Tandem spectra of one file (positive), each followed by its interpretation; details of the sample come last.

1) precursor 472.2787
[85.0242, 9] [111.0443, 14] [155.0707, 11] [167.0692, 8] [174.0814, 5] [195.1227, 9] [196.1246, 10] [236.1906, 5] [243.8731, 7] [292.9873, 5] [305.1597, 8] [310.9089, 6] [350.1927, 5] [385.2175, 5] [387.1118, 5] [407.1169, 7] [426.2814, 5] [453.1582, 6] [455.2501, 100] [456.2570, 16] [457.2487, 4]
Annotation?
Mass differences fit NH3 to 455.2501. Fragments with one fitting formula: 155.0707 C8H11O3+. tR 163 s.

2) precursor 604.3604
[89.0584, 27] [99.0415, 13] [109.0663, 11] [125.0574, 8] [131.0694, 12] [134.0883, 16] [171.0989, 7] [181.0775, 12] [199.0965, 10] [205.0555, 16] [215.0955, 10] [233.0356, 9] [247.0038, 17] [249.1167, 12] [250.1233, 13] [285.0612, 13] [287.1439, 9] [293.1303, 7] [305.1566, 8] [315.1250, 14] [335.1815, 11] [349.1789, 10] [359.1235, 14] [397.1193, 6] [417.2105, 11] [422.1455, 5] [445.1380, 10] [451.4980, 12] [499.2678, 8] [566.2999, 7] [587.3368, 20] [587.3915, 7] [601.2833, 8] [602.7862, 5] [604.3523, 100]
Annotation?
Mass differences fit NH3 to 587.3368. Fragments with one fitting formula: 89.0584 C4H9O2+. tR 173 s.

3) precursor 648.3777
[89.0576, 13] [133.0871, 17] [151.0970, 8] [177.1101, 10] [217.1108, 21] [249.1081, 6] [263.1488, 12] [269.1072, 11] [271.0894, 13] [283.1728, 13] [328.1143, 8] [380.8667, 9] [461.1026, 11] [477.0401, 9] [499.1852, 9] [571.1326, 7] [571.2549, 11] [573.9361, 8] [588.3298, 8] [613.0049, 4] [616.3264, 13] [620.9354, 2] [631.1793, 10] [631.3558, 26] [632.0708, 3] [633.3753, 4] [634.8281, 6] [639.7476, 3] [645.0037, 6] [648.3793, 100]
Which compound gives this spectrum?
Ion formula C28H58NO15+; adduct and structure open. This scan alone may not settle the call. tR 180 s.

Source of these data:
Species: Homo sapiens
Acquired on: maXis
Study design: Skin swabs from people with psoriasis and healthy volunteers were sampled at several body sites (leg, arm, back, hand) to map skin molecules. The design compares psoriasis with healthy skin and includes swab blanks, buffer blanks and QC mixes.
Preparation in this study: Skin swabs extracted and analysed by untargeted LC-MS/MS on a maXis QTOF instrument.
Material: skin swab
Clinical group: psoriasis
Study: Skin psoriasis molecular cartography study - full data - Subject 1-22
